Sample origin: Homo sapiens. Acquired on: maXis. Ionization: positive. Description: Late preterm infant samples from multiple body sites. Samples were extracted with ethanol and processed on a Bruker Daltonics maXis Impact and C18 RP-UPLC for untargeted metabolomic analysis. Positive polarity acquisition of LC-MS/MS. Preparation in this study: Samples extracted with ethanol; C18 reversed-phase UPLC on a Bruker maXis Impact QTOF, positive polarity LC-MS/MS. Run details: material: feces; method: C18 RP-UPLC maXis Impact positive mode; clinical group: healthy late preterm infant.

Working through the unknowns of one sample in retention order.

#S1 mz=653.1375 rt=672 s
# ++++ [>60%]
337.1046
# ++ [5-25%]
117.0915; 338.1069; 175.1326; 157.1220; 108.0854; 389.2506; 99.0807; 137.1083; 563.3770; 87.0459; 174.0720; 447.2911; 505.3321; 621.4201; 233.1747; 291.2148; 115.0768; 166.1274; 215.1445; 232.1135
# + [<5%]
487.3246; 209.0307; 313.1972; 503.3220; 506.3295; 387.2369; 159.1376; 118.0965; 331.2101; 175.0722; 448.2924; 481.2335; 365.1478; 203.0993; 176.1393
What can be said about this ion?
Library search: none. Formula: undetermined. Low-mass fragments fit 137.1083 C8H13N2+, 87.0459 C4H7O2+.

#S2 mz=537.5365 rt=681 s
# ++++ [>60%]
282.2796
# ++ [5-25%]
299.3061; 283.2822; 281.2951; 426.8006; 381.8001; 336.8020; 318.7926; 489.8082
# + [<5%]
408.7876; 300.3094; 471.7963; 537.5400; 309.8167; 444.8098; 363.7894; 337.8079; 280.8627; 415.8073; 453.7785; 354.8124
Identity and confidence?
[M+H]+ of C34H68N2O2; a weak lead is N-[2-(hexadecanoylamino)ethyl]hexadecanamide, CCCCCCCCCCCCCCCC(=O)NCCNC(=O)CCCCCCCCCCCCCCC or something close to it. Class: Fatty Acyls.
Peaks:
281.2951 = C18H37N2+
282.2796 = C18H36NO+
299.3061 = C18H39N2O+
537.5400 = C34H69N2O2+ precursor
Possible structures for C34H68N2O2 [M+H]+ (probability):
N-[2-(hexadecanoylamino)ethyl]hexadecanamide, CCCCCCCCCCCCCCCC(=O)NCCNC(=O)CCCCCCCCCCCCCCC 66%
not listed 34%

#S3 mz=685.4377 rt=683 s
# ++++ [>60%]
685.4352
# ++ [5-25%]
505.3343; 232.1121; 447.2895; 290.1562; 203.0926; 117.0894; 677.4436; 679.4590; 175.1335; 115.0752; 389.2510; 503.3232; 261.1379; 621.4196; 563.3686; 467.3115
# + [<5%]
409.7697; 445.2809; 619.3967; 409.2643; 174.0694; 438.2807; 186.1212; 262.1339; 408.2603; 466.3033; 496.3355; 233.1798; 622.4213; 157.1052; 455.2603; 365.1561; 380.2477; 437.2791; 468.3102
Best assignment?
Best ion formula, uncertain: C42H63NaO4P+. This ion alone may not settle the call.
